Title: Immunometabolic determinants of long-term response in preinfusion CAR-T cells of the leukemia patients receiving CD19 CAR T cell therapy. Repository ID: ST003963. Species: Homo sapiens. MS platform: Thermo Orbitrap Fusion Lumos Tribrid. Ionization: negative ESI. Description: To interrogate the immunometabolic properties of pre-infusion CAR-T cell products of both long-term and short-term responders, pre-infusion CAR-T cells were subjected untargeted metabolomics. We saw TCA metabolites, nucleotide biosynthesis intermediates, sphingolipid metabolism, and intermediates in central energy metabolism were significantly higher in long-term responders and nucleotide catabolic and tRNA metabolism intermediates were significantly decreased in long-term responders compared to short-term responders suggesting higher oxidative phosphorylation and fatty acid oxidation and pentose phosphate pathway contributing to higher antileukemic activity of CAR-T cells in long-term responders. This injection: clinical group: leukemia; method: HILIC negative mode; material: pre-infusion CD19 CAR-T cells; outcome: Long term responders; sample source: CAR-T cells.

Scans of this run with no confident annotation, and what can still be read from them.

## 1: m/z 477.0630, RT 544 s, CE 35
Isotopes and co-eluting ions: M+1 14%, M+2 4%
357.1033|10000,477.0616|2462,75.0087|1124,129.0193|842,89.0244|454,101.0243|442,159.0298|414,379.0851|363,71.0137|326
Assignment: By mass alone: 129.0193 C5H5O4-, 75.0087 C2H3O3-. No confident formula. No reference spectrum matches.

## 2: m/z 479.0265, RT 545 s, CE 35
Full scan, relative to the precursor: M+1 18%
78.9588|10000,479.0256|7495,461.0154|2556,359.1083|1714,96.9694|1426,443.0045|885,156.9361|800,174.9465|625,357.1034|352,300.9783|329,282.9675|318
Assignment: Precursor loses H2O to 461.0154. Ranked ion formulas (unconfirmed): C15H17N2O12P2-, score 0.85; C13H20O15PS-, score 0.15. Top candidate: [M-H]- of C15H18N2O12P2. Assuming C15H17N2O12P2-: main product ions: 461.0154 C15H15N2O11P2-, 443.0045 C15H13N2O10P2-, 174.9465 C3HN2O3P2-, 96.9694 H2O4P-, 78.9588 O3P-. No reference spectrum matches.

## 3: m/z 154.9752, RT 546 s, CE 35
78.9587|10000 <O3P->,59.0135|9136 <C2H3O2->,96.9692|2246 <H2O4P->
Assignment: Tentatively 2-Phosphoglycolic Acid, O=C(O)COP(=O)(O)O (C2H5O6P, [M-H]-). Confidence 0.70.
Chance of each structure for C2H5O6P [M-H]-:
  2-Phosphoglycolic Acid, O=C(O)COP(=O)(O)O: 0.70
  none of these: 0.30

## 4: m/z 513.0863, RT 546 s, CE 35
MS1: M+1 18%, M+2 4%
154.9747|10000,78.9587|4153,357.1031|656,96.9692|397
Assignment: Likely inorganic or metal-containing ion. Confidence 0.80.

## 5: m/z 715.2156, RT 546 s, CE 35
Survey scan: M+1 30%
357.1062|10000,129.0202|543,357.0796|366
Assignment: Composition C24H43O24-; not identified further. This ion alone may not settle the call.

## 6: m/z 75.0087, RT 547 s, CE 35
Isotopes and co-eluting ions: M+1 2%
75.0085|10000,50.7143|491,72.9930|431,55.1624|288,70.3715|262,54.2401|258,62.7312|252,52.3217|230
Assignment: Composition C2H3O3-; not identified further. This scan alone may not settle the call.

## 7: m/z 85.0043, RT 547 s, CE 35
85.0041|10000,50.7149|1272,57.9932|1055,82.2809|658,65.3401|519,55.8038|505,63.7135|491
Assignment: Composition C2HN2O2-; not identified further. This scan alone may not settle the call.

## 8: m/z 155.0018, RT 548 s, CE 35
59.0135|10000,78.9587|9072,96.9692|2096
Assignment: Likely inorganic or metal-containing ion. Confidence 0.80. The spectrum may be mixed.

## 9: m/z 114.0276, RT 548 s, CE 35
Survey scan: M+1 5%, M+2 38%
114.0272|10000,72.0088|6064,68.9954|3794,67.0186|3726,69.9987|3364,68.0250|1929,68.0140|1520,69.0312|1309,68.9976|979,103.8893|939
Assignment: No confident formula. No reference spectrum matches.

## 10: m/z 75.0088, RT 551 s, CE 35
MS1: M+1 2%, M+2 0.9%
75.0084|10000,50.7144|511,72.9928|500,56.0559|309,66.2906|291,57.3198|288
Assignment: Composition C2H3O3-; not identified further. This scan alone may not settle the call.

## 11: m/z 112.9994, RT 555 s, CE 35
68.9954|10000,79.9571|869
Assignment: C3HN2O3-; most likely C3H2N2O3 as [M-H]-. No structure assigned. Much of the strong signal is not assigned to this ion. The spectrum may be mixed.

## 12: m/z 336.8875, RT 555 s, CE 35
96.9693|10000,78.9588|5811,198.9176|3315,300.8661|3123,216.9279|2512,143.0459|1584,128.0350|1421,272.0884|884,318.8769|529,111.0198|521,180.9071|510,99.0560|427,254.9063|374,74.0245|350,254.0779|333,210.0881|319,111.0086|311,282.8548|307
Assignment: Likely inorganic or metal-containing ion. Confidence 0.80.

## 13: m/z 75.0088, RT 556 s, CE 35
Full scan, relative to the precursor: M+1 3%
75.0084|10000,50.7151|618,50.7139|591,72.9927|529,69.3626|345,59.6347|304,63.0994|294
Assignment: Composition C2H3O3-; not identified further. This scan alone may not settle the call.

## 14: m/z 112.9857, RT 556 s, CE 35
68.9955|10000 <CF3->,112.9853|327 <C2F3O2- (precursor)>,79.9571|322
Assignment: Tentatively Trifluoroacetic acid, O=C(O)C(F)(F)F (C2HF3O2, [M-H]-). Likely class: Carboxylic acids and derivatives. Confidence 0.54. The spectrum may be mixed.
Chance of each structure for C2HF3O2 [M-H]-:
  Trifluoroacetic acid, O=C(O)C(F)(F)F: 0.54
  2,2-difluoro-2-hydroxyacetyl fluoride, O=C(F)C(O)(F)F: 0.10
  3,3,4-trifluorodioxetane, FC1OOC1(F)F: 0.04
  none of these: 0.32

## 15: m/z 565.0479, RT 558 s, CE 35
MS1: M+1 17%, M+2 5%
323.0280|10000 <C9H12N2O9P->,565.0461|6694 <C15H23N2O17P2- (precursor)>,78.9589|4626 <O3P->,96.9695|3071 <H2O4P->,241.0116|1802 <C6H10O8P->,158.9252|1439,272.9565|1016 <C5H7O9P2->,211.0009|961 <C5H8O7P->,384.9836|950 <C9H11N2O11P2->,111.0199|693 <C4H3N2O2->,320.9778|667 <C6H11O11P2->,280.0221|531 <C8H11NO8P->,150.9801|437 <C3H4O5P->,138.9799|425 <C2H4O5P->
Assignment: C15H23N2O17P2-; most likely C15H24N2O17P2 as [M-H]-. No structure assigned. Likely class: Pyrimidine nucleotides. Confidence 1.00.
Chance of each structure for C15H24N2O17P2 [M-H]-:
  Uridine diphosphate glucose, O=c1nc(O)ccn1C1OC(COP(=O)(O)OP(=O)(O)OC2OC(CO)C(O)C(O)C2O)C(O)C1O: 0.30
  none of these: 0.70

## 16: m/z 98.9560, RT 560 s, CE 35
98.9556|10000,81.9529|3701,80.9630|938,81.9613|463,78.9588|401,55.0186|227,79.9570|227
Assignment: Likely inorganic or metal-containing ion. Confidence 0.80.

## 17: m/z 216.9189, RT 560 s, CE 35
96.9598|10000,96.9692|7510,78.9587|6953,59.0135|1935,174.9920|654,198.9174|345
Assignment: Likely inorganic or metal-containing ion. Confidence 0.80. The spectrum may be mixed.

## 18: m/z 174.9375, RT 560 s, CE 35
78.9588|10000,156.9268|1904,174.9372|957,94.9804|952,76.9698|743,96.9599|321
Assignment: Likely inorganic or metal-containing ion. Confidence 0.80. The spectrum may be mixed.

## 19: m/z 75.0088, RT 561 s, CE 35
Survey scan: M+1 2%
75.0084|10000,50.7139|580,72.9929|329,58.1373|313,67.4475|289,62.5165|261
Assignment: Composition C2H3O3-; not identified further. This scan alone may not settle the call.
